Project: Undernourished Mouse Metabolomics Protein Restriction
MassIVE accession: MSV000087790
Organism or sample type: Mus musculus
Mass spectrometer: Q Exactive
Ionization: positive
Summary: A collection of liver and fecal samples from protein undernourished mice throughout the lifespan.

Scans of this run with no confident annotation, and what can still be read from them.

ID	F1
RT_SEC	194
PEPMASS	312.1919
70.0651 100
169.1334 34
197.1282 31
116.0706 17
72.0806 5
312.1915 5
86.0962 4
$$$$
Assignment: Tentatively Pro-Val-Pro, CC(C)C(NC(=O)C1CCCN1)C(=O)N1CCCC1C(=O)O or a related isomer (C15H25N3O4, [M+H]+). Likely class: Carboxylic acids and derivatives. Estimated probability 0.63.
Structure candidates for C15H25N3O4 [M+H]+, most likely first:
  Pro-Val-Pro, CC(C)C(NC(=O)C1CCCN1)C(=O)N1CCCC1C(=O)O: 0.63
  Val-pro-pro, CC(C)C(N)C(=O)N1CCCC1C(=O)N1CCCC1C(=O)O: 0.06
  not listed: 0.31
Peak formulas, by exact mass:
  70.0651: C4H8N+
  72.0806: C4H10N+
  86.0962: C5H12N+
  116.0706: C5H10NO2+ (loss of C10H16N2O2)
  169.1334: C9H17N2O+ (loss of C6H9NO3)
  197.1282: C10H17N2O2+ (loss of C5H9NO2)
  312.1915: C15H26N3O4+ precursor

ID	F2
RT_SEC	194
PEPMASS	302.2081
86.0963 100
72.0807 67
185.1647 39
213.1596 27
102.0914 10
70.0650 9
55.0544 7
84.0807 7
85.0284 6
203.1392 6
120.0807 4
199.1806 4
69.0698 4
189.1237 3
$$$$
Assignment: Tentatively Ile-Val-Ala, CCC(C)C(N)C(=O)NC(C(=O)NC(C)C(=O)O)C(C)C or a related isomer (C14H27N3O4, [M+H]+). Likely class: Polypeptides. Estimated probability 0.51.
Structure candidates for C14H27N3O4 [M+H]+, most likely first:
  Ile-Val-Ala, CCC(C)C(N)C(=O)NC(C(=O)NC(C)C(=O)O)C(C)C: 0.24
  Val-Ile-Ala, CCC(C)C(NC(=O)C(N)C(C)C)C(=O)NC(C)C(=O)O: 0.04
  Leu-Val-Ala, CC(C)CC(N)C(=O)NC(C(=O)NC(C)C(=O)O)C(C)C: 0.03
  not listed: 0.69
Peak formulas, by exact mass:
  55.0544: C4H7+
  70.0650: C4H8N+
  72.0807: C4H10N+
  84.0807: C5H10N+
  85.0284: C4H5O2+
  86.0963: C5H12N+
  102.0914: C5H12NO+
  120.0807: C8H10N+ (loss of C6H18N2O4)
  185.1647: C10H21N2O+ (loss of C4H7NO3)
  203.1392: C9H19N2O3+ (loss of C5H9NO)
  213.1596: C11H21N2O2+ (loss of C3H7NO2)

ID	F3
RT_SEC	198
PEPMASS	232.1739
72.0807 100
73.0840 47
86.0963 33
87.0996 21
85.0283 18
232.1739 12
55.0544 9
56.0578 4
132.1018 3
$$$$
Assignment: Tentatively ValylIsoleucine, CCC(C)C(NC(=O)C(N)C(C)C)C(=O)O or a related isomer (C11H22N2O3, [M+H]+). What was isolated is the M+1 isotope of that ion. Estimated probability 0.51.

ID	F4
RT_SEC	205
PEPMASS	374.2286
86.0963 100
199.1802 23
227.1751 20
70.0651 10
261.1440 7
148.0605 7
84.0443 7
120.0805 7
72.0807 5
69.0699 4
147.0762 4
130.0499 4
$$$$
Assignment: Tentatively Ile-Ile-Glu, CCC(C)C(N)C(=O)NC(C(=O)NC(CCC(=O)O)C(=O)O)C(C)CC or a related isomer (C17H31N3O6, [M+H]+). Estimated probability 0.51.
Structure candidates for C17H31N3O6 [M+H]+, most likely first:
  Ile-Ile-Glu, CCC(C)C(N)C(=O)NC(C(=O)NC(CCC(=O)O)C(=O)O)C(C)CC: 0.17
  Leu-Leu-Glu, CC(C)CC(N)C(=O)NC(CC(C)C)C(=O)NC(CCC(=O)O)C(=O)O: 0.10
  Ile-Leu-Glu, CCC(C)C(N)C(=O)NC(CC(C)C)C(=O)NC(CCC(=O)O)C(=O)O: 0.07
  Leu-Ile-Glu, CCC(C)C(NC(=O)C(N)CC(C)C)C(=O)NC(CCC(=O)O)C(=O)O: 0.05
  not listed: 0.61
Peak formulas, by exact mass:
  69.0699: C5H9+
  70.0651: C4H8N+
  72.0807: C4H10N+
  84.0443: C4H6NO+
  86.0963: C5H12N+
  120.0805: C8H10N+
  130.0499: C5H8NO3+
  147.0762: C5H11N2O3+
  148.0605: C5H10NO4+
  199.1802: C11H23N2O+ (loss of C6H9NO5)
  227.1751: C12H23N2O2+ (loss of C5H9NO4)
  261.1440: C11H21N2O5+ (loss of C6H11NO)

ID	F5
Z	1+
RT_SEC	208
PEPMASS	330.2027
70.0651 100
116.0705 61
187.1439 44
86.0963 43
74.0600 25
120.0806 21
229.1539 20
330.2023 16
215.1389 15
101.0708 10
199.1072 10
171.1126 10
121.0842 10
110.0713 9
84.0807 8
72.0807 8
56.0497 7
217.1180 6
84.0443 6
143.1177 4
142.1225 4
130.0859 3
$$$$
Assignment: C15H28N3O5+; most likely C15H27N3O5 as [M+H]+. No structure assigned. Likely class: Carboxylic acids and derivatives. Estimated probability 1.00.
Structure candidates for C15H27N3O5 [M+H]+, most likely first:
  Thr-Ile-Pro, CCC(C)C(NC(=O)C(N)C(C)O)C(=O)N1CCCC1C(=O)O: 0.18
  Thr-Pro-Ile, CCC(C)C(NC(=O)C1CCCN1C(=O)C(N)C(C)O)C(=O)O: 0.04
  not listed: 0.78
Peak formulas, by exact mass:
  56.0497: C3H6N+
  70.0651: C4H8N+
  72.0807: C4H10N+
  74.0600: C3H8NO+
  84.0443: C4H6NO+
  84.0807: C5H10N+
  86.0963: C5H12N+
  101.0708: C4H9N2O+
  110.0713: C5H8N3+
  116.0705: C5H10NO2+
  120.0806: C8H10N+
  142.1225: C8H16NO+ (loss of C7H12N2O4)
  143.1177: C7H15N2O+ (loss of C8H13NO4)
  171.1126: C8H15N2O2+ (loss of C7H13NO3)
  187.1439: C9H19N2O2+ (loss of C6H9NO3)
  199.1072: C9H15N2O3+ (loss of C6H13NO2)
  215.1389: C10H19N2O3+ (loss of C5H9NO2)
  217.1180: C9H17N2O4+ (loss of C6H11NO)
  229.1539: C11H21N2O3+ (loss of C4H7NO2)
  330.2023: C15H28N3O5+ precursor

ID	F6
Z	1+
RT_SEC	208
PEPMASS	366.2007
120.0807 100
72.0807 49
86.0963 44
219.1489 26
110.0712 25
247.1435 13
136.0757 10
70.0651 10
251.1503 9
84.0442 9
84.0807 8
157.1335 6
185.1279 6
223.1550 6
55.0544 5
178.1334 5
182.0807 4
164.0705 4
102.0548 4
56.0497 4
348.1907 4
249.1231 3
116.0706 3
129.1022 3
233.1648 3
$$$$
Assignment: Tentatively Val-Phe-Thr, CC(C)C(N)C(=O)NC(Cc1ccccc1)C(=O)NC(C(=O)O)C(C)O or a related isomer (C18H27N3O5, [M+H]+). Estimated probability 0.68.
Structure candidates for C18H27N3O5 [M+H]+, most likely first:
  Val-Phe-Thr, CC(C)C(N)C(=O)NC(Cc1ccccc1)C(=O)NC(C(=O)O)C(C)O: 0.68
  not listed: 0.32
Peak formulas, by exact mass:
  55.0544: C4H7+
  70.0651: C4H8N+
  72.0807: C4H10N+
  84.0442: C4H6NO+
  84.0807: C5H10N+
  86.0963: C5H12N+
  110.0712: C5H8N3+
  120.0807: C8H10N+
  136.0757: C8H10NO+
  157.1335: C8H17N2O+
  164.0705: C9H10NO2+
  178.1334: C10H16N3+ (loss of C8H12O5)
  182.0807: C9H12NO3+ (loss of C9H16N2O2)
  185.1279: C9H17N2O2+ (loss of C9H11NO3)
  219.1489: C13H19N2O+ (loss of C5H9NO4)
  247.1435: C14H19N2O2+ (loss of C4H9NO3)

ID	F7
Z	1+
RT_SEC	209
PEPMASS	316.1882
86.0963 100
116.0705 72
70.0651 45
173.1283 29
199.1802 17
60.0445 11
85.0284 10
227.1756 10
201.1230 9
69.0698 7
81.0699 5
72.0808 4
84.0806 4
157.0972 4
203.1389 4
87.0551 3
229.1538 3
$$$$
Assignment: Tentatively Ser-Leu-Pro, CC(C)CC(NC(=O)C(N)CO)C(=O)N1CCCC1C(=O)O or a related isomer (C14H25N3O5, [M+H]+). Likely class: Carboxylic acids and derivatives. Estimated probability 0.52.
Structure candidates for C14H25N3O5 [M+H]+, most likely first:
  Ser-Ile-Pro, CCC(C)C(NC(=O)C(N)CO)C(=O)N1CCCC1C(=O)O: 0.17
  Ser-Leu-Pro, CC(C)CC(NC(=O)C(N)CO)C(=O)N1CCCC1C(=O)O: 0.05
  Ile-Ser-Pro, CCC(C)C(N)C(=O)NC(CO)C(=O)N1CCCC1C(=O)O: 0.05
  not listed: 0.73
Peak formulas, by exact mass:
  60.0445: C2H6NO+
  69.0698: C5H9+
  70.0651: C4H8N+
  72.0808: C4H10N+
  81.0699: C6H9+
  84.0806: C5H10N+
  85.0284: C4H5O2+
  86.0963: C5H12N+
  116.0705: C5H10NO2+
  157.0972: C7H13N2O2+ (loss of C7H13NO3)
  173.1283: C8H17N2O2+ (loss of C6H9NO3)
  199.1802: C11H23N2O+ (loss of C3H3NO4)
  201.1230: C9H17N2O3+ (loss of C5H9NO2)
  227.1756: C12H23N2O2+ (loss of C2H3NO3)

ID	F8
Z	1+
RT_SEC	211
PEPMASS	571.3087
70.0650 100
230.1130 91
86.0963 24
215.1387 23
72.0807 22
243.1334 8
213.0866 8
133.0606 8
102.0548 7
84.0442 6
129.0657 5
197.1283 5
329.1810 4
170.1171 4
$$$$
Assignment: Low-mass fragments fit 129.0657 C5H9N2O2+, 102.0548 C4H8NO2+, 86.0963 C5H12N+, 84.0442 C4H6NO+, 72.0807 C4H10N+, 70.0650 C4H8N+. Candidate ion formulas, none certain: C25H43N6O9+ 0.32. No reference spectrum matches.

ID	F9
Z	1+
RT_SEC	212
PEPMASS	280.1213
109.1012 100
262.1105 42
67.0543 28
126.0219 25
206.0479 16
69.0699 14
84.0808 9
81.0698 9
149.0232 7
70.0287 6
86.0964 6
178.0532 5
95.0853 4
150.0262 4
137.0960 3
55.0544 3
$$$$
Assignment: C11H22NO5S+; most likely C11H21NO5S as [M+H]+. No structure assigned. Estimated probability 0.76.
Peak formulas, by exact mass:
  67.0543: C5H7+
  69.0699: C5H9+
  70.0287: C3H4NO+
  81.0698: C6H9+ (loss of C5H13NO5S)
  84.0808: C5H10N+ (loss of C6H12O5S)
  86.0964: C5H12N+ (loss of C6H10O5S)
  95.0853: C7H11+ (loss of C4H11NO5S)
  109.1012: C8H13+ (loss of C3H9NO5S)
  126.0219: C2H8NO3S+ (loss of C9H14O2)
  149.0232: C8H5O3+ (loss of C3H17NO2S)
  178.0532: C6H12NO3S+ (loss of C5H10O2)
  206.0479: C7H12NO4S+ (loss of C4H10O)
  262.1105: C11H20NO4S+ (loss of H2O)

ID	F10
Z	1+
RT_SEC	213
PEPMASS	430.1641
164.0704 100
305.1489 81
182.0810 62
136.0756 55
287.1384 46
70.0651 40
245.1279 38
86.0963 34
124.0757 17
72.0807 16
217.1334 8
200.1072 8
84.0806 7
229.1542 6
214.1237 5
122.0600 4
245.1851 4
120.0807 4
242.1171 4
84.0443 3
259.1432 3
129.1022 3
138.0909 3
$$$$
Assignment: Low-mass fragments fit 136.0756 C8H10NO+, 124.0757 C7H10NO+, 86.0963 C5H12N+, 84.0806 C5H10N+, 72.0807 C4H10N+, 70.0651 C4H8N+. Candidate ion formulas, none certain: C18H28N3O7S+ 0.34. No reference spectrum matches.

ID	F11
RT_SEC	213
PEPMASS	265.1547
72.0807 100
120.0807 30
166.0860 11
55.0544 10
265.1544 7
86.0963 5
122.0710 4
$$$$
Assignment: Likely Valylphenylalanine, CC(C)C(N)C(=O)NC(Cc1ccccc1)C(=O)O or a close isomer (C14H20N2O3, [M+H]+). Likely class: Carboxylic acids and derivatives. Estimated probability 0.77.
Structure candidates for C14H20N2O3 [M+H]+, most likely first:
  Valylphenylalanine, CC(C)C(N)C(=O)NC(Cc1ccccc1)C(=O)O: 0.77
  not listed: 0.23
Peak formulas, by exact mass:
  55.0544: C4H7+
  72.0807: C4H10N+ (loss of C10H11NO3)
  86.0963: C5H12N+ (loss of C9H9NO3)
  120.0807: C8H10N+ (loss of C6H11NO3)
  166.0860: C9H12NO2+ (loss of C5H9NO)
  265.1544: C14H21N2O3+ precursor

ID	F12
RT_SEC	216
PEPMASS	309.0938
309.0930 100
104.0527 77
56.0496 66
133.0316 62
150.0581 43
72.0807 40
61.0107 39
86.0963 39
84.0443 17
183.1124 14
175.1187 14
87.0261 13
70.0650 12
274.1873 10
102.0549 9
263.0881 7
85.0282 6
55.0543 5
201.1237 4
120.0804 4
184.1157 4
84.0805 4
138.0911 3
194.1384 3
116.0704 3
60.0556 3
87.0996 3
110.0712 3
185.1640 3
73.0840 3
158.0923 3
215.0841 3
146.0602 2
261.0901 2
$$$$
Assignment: C11H21N2O4S2+; most likely C11H20N2O4S2 as [M+H]+. No structure assigned. Likely class: Carboxylic acids and derivatives. Estimated probability 0.87.
Structure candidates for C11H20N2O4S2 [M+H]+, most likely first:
  N-formyl-methionyl-methionine, CSCCC(NC(=O)C(CCSC)NC=O)C(=O)O: 0.28
  CSCCC(N)C(=O)C(=O)NC(CCSC)C(=O)O (in silico): 0.05
  not listed: 0.67
Peak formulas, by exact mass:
  55.0543: C4H7+
  56.0496: C3H6N+
  61.0107: C2H5S+
  70.0650: C4H8N+
  72.0807: C4H10N+
  84.0443: C4H6NO+
  84.0805: C5H10N+
  85.0282: C4H5O2+
  86.0963: C5H12N+
  87.0261: C4H7S+
  102.0549: C4H8NO2+
  104.0527: C4H10NS+
  116.0704: C5H10NO2+ (loss of C6H11NO2S2)
  120.0804: C8H10N+ (loss of C3H11NO4S2)
  133.0316: C5H9O2S+ (loss of C6H12N2O2S)
  138.0911: C8H12NO+ (loss of C3H9NO3S2)
  150.0581: C5H12NO2S+ (loss of C6H9NO2S)
  183.1124: C9H15N2O2+ (loss of C2H6O2S2)
  201.1237: C9H17N2O3+ (loss of C2H4OS2)
  263.0881: C10H19N2O2S2+ (loss of CH2O2)
  309.0930: C11H21N2O4S2+ precursor

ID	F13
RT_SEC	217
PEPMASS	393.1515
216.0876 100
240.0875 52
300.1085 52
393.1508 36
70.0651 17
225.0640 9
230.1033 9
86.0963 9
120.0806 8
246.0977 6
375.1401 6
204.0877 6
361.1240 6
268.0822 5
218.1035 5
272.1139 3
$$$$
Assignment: Tentatively COC(=O)NC(C(=O)OC)C(O)Cc1c(C)nc2n(C)c3nc[nH]c3c(=O)n12 (C16H20N6O6, [M+H]+). Estimated probability 0.67.
Structure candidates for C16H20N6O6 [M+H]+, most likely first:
  COC(=O)NC(C(=O)OC)C(O)Cc1c(C)nc2n(C)c3nc[nH]c3c(=O)n12: 0.67
  not listed: 0.33
Peak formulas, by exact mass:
  70.0651: C4H8N+
  86.0963: C5H12N+
  120.0806: C8H10N+
  204.0877: C9H10N5O+ (loss of C7H11NO5)
  216.0876: C10H10N5O+ (loss of C6H11NO5)
  218.1035: C10H12N5O+ (loss of C6H9NO5)
  230.1033: C11H12N5O+ (loss of C5H9NO5)
  300.1085: C14H14N5O3+ (loss of C2H7NO3)
  361.1240: C15H17N6O5+ (loss of CH4O)
  375.1401: C16H19N6O5+ (loss of H2O)
  393.1508: C16H21N6O6+ precursor

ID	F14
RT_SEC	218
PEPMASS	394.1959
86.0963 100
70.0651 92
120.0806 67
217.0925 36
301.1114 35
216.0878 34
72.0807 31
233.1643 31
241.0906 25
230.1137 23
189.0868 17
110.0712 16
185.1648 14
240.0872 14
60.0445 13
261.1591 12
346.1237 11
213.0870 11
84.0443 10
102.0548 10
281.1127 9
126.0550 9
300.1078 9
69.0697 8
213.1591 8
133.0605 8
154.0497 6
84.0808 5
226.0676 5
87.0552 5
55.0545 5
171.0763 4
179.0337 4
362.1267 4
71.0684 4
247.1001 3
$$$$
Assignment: Tentatively Leu-Phe-Asp, CC(C)CC(N)C(=O)NC(Cc1ccccc1)C(=O)NC(CC(=O)O)C(=O)O or a related isomer (C19H27N3O6, [M+H]+). This scan alone may not settle the call. Estimated probability 0.50.
Structure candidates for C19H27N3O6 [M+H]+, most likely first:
  Ile-Phe-Asp, CCC(C)C(N)C(=O)NC(Cc1ccccc1)C(=O)NC(CC(=O)O)C(=O)O: 0.30
  Leu-Phe-Asp, CC(C)CC(N)C(=O)NC(Cc1ccccc1)C(=O)NC(CC(=O)O)C(=O)O: 0.07
  not listed: 0.63
Peak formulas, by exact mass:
  55.0545: C4H7+
  60.0445: C2H6NO+
  69.0697: C5H9+
  70.0651: C4H8N+
  72.0807: C4H10N+
  84.0443: C4H6NO+
  84.0808: C5H10N+
  86.0963: C5H12N+
  87.0552: C3H7N2O+
  102.0548: C4H8NO2+
  110.0712: C5H8N3+
  120.0806: C8H10N+
  126.0550: C6H8NO2+
  133.0605: C4H9N2O3+
  154.0497: C7H8NO3+
  171.0763: C7H11N2O3+
  185.1648: C10H21N2O+
  189.0868: C7H13N2O4+
  213.0870: C9H13N2O4+ (loss of C10H15NO2)
  213.1591: C11H21N2O2+ (loss of C8H7NO4)
  230.1137: C9H16N3O4+ (loss of C10H12O2)
  233.1643: C14H21N2O+ (loss of C5H7NO5)
  240.0872: C11H14NO5+ (loss of C8H14N2O)
  261.1591: C15H21N2O2+ (loss of C4H7NO4)
  281.1127: C13H17N2O5+ (loss of C6H11NO)

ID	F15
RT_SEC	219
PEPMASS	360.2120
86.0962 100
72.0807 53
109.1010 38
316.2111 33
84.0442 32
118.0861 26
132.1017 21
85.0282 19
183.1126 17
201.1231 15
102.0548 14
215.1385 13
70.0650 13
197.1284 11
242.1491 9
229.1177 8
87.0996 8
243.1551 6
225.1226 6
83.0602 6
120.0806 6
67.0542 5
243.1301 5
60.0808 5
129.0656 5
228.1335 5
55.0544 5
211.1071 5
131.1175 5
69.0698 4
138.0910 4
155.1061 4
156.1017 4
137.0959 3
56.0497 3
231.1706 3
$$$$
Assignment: Tentatively Glu-Val-Ile, CCC(C)C(NC(=O)C(NC(=O)C(N)CCC(=O)O)C(C)C)C(=O)O or a related isomer (C16H29N3O6, [M+H]+). Likely class: Carboxylic acids and derivatives. Estimated probability 0.51.
Peak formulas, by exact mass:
  55.0544: C4H7+
  60.0808: C3H10N+
  67.0542: C5H7+
  69.0698: C5H9+
  70.0650: C4H8N+
  72.0807: C4H10N+
  83.0602: C4H7N2+
  84.0442: C4H6NO+
  85.0282: C4H5O2+
  86.0962: C5H12N+
  102.0548: C4H8NO2+
  109.1010: C8H13+
  118.0861: C5H12NO2+
  120.0806: C8H10N+
  129.0656: C5H9N2O2+
  131.1175: C6H15N2O+
  132.1017: C6H14NO2+
  138.0910: C8H12NO+
  155.1061: C9H15O2+
  183.1126: C9H15N2O2+ (loss of C7H15NO4)
  197.1284: C10H17N2O2+ (loss of C6H13NO4)
  201.1231: C9H17N2O3+ (loss of C7H13NO3)
  211.1071: C10H15N2O3+ (loss of C6H15NO3)
  215.1385: C10H19N2O3+ (loss of C6H11NO3)
  225.1226: C11H17N2O3+ (loss of C5H13NO3)
  228.1335: C10H18N3O3+ (loss of C6H12O3)
  229.1177: C10H17N2O4+ (loss of C6H13NO2)
  242.1491: C11H20N3O3+ (loss of C5H10O3)

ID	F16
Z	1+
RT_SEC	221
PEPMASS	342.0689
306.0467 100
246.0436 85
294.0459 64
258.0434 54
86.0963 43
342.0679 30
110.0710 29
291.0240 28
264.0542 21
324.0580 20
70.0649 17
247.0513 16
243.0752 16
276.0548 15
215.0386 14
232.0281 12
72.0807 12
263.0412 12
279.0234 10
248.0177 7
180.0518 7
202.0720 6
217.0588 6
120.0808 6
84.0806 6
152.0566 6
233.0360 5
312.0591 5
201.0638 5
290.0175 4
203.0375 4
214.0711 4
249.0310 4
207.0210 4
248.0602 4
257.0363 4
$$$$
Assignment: Losses from the precursor: H2O to 324.0580, 2 H2O to 306.0467. Low-mass fragments fit 120.0808 C8H10N+, 110.0710 C5H8N3+, 86.0963 C5H12N+, 84.0806 C5H10N+, 72.0807 C4H10N+, 70.0649 C4H8N+. No confident formula. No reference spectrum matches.
